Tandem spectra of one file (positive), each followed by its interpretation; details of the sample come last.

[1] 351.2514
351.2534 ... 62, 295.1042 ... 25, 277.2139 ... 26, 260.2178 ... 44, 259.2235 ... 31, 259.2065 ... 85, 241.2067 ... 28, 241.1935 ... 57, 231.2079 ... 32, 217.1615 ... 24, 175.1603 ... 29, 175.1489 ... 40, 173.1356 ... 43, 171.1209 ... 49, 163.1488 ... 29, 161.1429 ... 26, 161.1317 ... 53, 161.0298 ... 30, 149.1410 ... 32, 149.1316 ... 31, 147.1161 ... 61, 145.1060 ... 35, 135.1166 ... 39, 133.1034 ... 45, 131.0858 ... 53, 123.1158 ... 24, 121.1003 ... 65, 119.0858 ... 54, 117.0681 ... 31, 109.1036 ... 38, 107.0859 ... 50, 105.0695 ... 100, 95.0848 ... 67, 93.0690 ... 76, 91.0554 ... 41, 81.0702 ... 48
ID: Ion C21H35O4+, likely [M+H]+ of C21H34O4; structure open. Estimated probability 0.75. Retention 8.7 min.
Annotated peaks: 351.2534 = precursor | 259.2065 = C18H27O+ loss of C3H8O3 | 175.1489 = C13H19+ | 163.1488 = C12H19+ | 161.1317 = C12H17+ | 149.1316 = C11H17+ | 147.1161 = C11H15+ | 135.1166 = C10H15+ | 131.0858 = C10H11+ | 121.1003 = C9H13+ | 119.0858 = C9H11+ | 107.0859 = C8H11+ | 105.0695 = C8H9+ | 95.0848 = C7H11+ | 93.0690 = C7H9+ | 81.0702 = C6H9+

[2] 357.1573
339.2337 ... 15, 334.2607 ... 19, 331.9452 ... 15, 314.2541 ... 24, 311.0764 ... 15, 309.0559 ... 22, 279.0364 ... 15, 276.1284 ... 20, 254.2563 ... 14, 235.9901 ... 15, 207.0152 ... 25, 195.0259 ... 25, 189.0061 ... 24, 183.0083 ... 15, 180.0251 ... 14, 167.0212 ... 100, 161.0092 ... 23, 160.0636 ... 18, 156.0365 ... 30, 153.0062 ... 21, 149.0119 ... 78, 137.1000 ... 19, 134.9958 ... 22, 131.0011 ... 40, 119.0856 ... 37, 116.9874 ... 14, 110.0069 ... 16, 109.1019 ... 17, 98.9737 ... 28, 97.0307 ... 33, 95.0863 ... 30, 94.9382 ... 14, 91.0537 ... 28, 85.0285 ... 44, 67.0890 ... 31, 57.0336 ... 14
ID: Best ion formula, uncertain: C17H26ClN2O4+. Retention 8.7 min.

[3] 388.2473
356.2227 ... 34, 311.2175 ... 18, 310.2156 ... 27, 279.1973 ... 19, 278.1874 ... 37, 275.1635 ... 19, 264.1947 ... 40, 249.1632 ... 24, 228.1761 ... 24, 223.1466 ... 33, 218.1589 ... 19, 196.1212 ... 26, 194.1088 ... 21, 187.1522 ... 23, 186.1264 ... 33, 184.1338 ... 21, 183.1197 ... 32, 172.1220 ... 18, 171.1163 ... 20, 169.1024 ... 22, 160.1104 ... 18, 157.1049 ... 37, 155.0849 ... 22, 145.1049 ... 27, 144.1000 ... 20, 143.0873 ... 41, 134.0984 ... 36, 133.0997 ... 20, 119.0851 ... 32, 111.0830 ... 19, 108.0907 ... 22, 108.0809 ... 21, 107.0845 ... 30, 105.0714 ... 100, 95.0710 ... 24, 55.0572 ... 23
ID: Best ion formula, uncertain: C23H34NO4+. Some main peaks are unassigned, so the spectrum may be mixed. Retention 8.8 min.

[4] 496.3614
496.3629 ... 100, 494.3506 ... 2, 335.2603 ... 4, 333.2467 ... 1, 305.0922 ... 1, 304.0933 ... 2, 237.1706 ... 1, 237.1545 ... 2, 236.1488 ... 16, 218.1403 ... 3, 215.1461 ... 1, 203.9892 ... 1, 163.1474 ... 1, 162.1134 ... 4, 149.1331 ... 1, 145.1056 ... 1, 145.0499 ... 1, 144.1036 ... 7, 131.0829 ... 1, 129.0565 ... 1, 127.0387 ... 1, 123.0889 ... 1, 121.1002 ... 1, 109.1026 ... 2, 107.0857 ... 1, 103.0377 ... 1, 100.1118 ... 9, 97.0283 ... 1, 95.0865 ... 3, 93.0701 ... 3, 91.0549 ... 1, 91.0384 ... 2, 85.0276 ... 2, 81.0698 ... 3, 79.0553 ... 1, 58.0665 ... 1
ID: Best ion formula, uncertain: C28H50NO6+. Estimated probability 0.66. Retention 8.8 min.
Annotated peaks: 496.3629 = precursor | 237.1706 = C11H25O5+ | 236.1488 = C10H22NO5+ | 163.1474 = C12H19+ | 149.1331 = C11H17+ | 145.0499 = C6H9O4+ | 127.0387 = C6H7O3+ | 121.1002 = C9H13+ | 107.0857 = C8H11+ | 100.1118 = C6H14N+ | 97.0283 = C5H5O2+ | 93.0701 = C7H9+ | 91.0549 = C7H7+ | 91.0384 = C3H7O3+ | 85.0276 = C4H5O2+ | 81.0698 = C6H9+

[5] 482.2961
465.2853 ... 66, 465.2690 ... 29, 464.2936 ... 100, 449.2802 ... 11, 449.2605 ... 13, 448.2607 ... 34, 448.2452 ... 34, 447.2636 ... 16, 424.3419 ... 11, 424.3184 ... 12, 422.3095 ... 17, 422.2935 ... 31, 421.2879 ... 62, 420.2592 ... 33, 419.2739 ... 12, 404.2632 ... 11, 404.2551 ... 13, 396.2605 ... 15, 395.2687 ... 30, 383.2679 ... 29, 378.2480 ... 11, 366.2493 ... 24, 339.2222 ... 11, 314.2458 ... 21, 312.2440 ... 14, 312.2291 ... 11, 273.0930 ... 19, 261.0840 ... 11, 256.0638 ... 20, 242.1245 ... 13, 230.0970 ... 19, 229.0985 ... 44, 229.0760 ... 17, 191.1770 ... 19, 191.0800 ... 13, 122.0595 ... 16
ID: Mass differences fit NH3 to 465.2690. Formula: undetermined. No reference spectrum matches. Retention 8.9 min.

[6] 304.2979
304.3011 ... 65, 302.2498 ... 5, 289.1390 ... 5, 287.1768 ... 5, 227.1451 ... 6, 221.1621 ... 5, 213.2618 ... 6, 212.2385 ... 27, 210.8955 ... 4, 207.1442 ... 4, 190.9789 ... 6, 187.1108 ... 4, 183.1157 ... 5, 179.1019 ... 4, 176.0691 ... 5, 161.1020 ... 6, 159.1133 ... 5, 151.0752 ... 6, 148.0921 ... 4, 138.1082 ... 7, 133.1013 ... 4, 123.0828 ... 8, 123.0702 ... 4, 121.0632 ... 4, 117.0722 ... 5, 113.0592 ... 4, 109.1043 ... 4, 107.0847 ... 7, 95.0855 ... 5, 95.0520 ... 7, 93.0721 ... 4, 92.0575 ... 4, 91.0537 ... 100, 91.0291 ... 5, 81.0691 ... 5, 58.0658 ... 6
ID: Best ion formula, uncertain: C21H38N+. Estimated probability 0.55. Retention 9.0 min.
Annotated peaks: 304.3011 = precursor | 107.0847 = C8H11+ | 95.0855 = C7H11+ | 91.0537 = C7H7+ | 81.0691 = C6H9+ | 58.0658 = C3H8N+

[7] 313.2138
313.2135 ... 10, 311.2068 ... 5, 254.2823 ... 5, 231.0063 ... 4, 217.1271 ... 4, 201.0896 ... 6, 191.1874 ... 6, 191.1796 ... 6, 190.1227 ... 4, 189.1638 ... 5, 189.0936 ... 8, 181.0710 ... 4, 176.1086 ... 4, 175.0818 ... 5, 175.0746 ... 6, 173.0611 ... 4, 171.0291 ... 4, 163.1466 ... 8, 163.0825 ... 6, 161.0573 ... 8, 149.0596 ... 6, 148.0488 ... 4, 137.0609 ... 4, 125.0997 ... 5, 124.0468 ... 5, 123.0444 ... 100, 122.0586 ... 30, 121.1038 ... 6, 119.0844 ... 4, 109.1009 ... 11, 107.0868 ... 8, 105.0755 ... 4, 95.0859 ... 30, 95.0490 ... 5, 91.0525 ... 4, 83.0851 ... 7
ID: Best ion formula, uncertain: C21H29O2+. This scan alone may not settle the call. Estimated probability 0.72. Retention 9.0 min.
Annotated peaks: 191.1796 = C14H23+ | 189.1638 = C14H21+ | 175.0746 = C11H11O2+ | 149.0596 = C9H9O2+ | 123.0444 = C7H7O2+ | 109.1009 = C8H13+ | 95.0859 = C7H11+ | 95.0490 = C6H7O+ | 83.0851 = C6H11+

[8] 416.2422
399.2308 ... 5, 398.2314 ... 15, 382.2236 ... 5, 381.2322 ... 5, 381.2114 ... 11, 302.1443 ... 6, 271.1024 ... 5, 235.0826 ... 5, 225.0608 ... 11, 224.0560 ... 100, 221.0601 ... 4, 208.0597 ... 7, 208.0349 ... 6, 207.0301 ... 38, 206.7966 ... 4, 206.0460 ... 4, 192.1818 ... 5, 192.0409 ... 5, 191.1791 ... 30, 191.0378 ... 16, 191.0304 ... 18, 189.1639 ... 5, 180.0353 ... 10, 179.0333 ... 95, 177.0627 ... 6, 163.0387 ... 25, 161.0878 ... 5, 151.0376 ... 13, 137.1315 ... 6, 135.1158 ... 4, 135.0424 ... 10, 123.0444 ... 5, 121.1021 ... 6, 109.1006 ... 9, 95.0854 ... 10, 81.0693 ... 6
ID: Best ion formula, uncertain: C24H34NO5+. Estimated probability 0.90. Retention 9.2 min.
Annotated peaks: 398.2314 = C24H32NO4+ loss of H2O | 224.0560 = C10H10NO5+ | 221.0601 = C15H9O2+ | 208.0597 = C10H10NO4+ | 191.1791 = C14H23+ | 189.1639 = C14H21+ | 179.0333 = C9H7O4+ | 163.0387 = C9H7O3+ | 137.1315 = C10H17+ | 135.1158 = C10H15+ | 123.0444 = C7H7O2+ | 121.1021 = C9H13+ | 109.1006 = C8H13+ | 95.0854 = C7H11+ | 81.0693 = C6H9+

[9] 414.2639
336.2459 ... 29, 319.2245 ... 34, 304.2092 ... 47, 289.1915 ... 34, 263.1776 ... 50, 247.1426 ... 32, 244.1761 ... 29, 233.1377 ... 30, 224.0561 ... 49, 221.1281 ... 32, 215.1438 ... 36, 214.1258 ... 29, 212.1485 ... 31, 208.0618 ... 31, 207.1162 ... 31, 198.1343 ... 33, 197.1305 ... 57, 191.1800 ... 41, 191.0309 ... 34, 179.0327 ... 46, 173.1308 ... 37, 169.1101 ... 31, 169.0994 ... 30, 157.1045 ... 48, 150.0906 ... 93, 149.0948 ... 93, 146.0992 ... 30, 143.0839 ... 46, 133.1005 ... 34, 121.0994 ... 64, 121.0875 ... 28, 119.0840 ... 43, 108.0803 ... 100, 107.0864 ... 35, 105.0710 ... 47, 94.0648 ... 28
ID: Best ion formula, uncertain: C25H36NO4+. Retention 9.2 min.

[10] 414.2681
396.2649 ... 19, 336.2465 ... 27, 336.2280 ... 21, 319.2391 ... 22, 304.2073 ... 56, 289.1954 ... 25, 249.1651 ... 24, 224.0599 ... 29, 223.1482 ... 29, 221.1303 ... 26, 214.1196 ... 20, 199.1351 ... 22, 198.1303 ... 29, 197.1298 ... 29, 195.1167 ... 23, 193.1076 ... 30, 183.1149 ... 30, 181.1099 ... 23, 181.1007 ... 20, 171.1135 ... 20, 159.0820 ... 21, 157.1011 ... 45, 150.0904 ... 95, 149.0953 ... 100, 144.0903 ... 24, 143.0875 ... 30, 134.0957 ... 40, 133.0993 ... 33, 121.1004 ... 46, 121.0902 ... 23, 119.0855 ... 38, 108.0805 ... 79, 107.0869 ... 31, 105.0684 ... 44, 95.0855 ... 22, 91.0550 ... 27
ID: Low-mass fragments fit 157.1011 C12H13+, 134.0957 C9H12N+, 121.1004 C9H13+, 119.0855 C9H11+, 108.0805 C7H10N+, 95.0855 C7H11+, 91.0550 C7H7+. Formula: undetermined. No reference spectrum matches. Retention 9.2 min.

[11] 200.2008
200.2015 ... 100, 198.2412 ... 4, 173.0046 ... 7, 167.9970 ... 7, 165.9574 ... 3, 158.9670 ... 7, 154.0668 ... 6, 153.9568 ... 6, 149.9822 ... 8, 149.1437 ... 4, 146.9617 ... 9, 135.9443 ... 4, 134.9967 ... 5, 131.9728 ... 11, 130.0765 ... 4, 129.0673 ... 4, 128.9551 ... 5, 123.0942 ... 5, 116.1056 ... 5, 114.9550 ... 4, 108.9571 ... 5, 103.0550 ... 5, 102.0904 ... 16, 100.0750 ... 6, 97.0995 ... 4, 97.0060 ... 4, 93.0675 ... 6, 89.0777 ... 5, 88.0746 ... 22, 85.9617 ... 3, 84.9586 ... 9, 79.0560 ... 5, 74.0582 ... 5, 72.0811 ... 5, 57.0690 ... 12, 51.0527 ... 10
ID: Best ion formula, uncertain: C12H26NO+. Retention 9.3 min.

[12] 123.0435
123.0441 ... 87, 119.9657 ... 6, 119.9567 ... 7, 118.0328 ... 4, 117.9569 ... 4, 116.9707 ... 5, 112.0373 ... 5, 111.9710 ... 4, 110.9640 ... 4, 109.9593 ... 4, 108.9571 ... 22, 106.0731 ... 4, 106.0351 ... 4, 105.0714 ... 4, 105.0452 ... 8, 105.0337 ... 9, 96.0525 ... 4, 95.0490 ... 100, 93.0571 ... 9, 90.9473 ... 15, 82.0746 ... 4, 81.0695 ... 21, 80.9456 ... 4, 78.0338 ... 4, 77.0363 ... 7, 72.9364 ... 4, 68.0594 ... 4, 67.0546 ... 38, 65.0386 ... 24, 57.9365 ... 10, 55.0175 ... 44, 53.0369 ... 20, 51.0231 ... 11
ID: Ion C7H7O2+, likely [M+H]+ of C7H6O2; structure open. Estimated probability 0.89. Retention 9.3 min.
Annotated peaks: 123.0441 = precursor | 105.0337 = C7H5O+ loss of H2O | 95.0490 = C6H7O+ loss of CO | 67.0546 = C5H7+ loss of C2O2 | 65.0386 = C5H5+ loss of C2H2O2 | 55.0175 = C3H3O+ loss of C4H4O | 51.0231 = C4H3+ loss of C3H4O2

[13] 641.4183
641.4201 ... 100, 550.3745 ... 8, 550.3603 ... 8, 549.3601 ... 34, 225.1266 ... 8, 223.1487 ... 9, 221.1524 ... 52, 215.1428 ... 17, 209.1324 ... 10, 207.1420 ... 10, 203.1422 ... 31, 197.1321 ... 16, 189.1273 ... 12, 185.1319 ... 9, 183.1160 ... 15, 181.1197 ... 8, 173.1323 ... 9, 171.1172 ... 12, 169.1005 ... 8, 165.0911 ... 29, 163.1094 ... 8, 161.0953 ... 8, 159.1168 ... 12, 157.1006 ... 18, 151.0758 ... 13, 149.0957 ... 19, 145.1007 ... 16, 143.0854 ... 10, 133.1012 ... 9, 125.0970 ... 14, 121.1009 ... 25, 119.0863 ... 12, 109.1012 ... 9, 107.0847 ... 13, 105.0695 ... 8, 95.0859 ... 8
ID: Composition C42H57O5+; not identified further. Estimated probability 0.95. Retention 9.4 min.
Annotated peaks: 641.4201 = precursor | 550.3603 = C42H46+• | 549.3601 = C35H49O5+ loss of C7H8 | 225.1266 = C16H17O+ | 223.1487 = C17H19+ | 221.1524 = C14H21O2+ | 215.1428 = C15H19O+ | 209.1324 = C16H17+ | 203.1422 = C14H19O+ | 197.1321 = C15H17+ | 189.1273 = C13H17O+ | 185.1319 = C14H17+ | 183.1160 = C14H15+ | 173.1323 = C13H17+ | 171.1172 = C13H15+ | 169.1005 = C13H13+ | 165.0911 = C10H13O2+ | 161.0953 = C11H13O+ | 159.1168 = C12H15+ | 157.1006 = C12H13+ | 151.0758 = C9H11O2+ | 149.0957 = C10H13O+ | 145.1007 = C11H13+ | 143.0854 = C11H11+ | 133.1012 = C10H13+ | 125.0970 = C8H13O+ | 121.1009 = C9H13+ | 119.0863 = C9H11+ | 109.1012 = C8H13+ | 107.0847 = C8H11+ | 105.0695 = C8H9+ | 95.0859 = C7H11+
Candidates for C42H58O6 [M+H-H2O]+, with the chance of each: Fucoxanthin, CC(=O)OC1CC(C)(C)C(=C=CC(C)=CC=CC(C)=CC=CC=C(C)C=CC=C(C)C(=O)CC23OC2(C)CC(O)CC3(C)C)C(C)(O)C1 0.23 | other 0.77

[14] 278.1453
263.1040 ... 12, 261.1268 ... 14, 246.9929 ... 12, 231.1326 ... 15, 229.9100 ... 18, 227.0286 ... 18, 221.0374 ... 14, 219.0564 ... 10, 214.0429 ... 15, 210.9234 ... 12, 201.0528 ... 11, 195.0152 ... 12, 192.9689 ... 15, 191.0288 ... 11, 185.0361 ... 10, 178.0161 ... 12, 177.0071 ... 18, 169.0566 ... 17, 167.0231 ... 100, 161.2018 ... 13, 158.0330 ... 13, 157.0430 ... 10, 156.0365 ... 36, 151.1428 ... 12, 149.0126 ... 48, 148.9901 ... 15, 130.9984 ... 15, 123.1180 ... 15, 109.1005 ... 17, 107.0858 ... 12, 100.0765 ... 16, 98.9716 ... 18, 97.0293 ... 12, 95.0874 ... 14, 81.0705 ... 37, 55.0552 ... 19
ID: Low-mass fragments fit 109.1005 C8H13+. Formula: undetermined. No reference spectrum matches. Retention 9.5 min.

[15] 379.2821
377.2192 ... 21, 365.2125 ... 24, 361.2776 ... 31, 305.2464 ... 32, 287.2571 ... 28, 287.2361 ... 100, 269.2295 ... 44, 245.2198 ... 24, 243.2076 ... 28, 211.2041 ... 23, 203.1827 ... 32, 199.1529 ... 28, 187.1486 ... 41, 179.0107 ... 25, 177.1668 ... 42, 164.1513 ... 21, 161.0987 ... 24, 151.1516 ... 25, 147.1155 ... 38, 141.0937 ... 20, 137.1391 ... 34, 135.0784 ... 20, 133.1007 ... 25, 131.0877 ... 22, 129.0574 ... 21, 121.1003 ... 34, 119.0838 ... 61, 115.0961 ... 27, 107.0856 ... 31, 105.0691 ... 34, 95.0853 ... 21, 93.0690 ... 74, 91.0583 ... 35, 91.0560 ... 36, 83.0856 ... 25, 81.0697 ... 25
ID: Low-mass fragments fit 133.1007 C10H13+, 121.1003 C9H13+, 107.0856 C8H11+, 105.0691 C8H9+, 95.0853 C7H11+, 93.0690 C7H9+, 83.0856 C6H11+, 81.0697 C6H9+. Formula: undetermined. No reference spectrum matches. Retention 9.6 min.

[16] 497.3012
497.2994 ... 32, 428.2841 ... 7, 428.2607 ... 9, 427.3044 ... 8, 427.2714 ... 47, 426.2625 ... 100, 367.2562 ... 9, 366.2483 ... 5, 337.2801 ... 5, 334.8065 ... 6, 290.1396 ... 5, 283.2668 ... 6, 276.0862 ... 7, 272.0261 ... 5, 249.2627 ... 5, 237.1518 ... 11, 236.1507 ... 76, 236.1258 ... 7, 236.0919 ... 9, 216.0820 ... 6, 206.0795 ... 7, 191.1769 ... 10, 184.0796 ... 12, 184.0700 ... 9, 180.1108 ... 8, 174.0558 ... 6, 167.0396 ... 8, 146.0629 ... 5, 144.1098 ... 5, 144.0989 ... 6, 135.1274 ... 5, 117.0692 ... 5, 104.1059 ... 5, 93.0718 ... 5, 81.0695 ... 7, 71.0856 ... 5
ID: Low-mass fragments fit 117.0692 C9H9+, 81.0695 C6H9+, 71.0856 C5H11+. Formula: undetermined. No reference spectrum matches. Retention 9.7 min.

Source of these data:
Source: Dictyotales
Instrument: UHPLC-ESI-MS qTof
Preparation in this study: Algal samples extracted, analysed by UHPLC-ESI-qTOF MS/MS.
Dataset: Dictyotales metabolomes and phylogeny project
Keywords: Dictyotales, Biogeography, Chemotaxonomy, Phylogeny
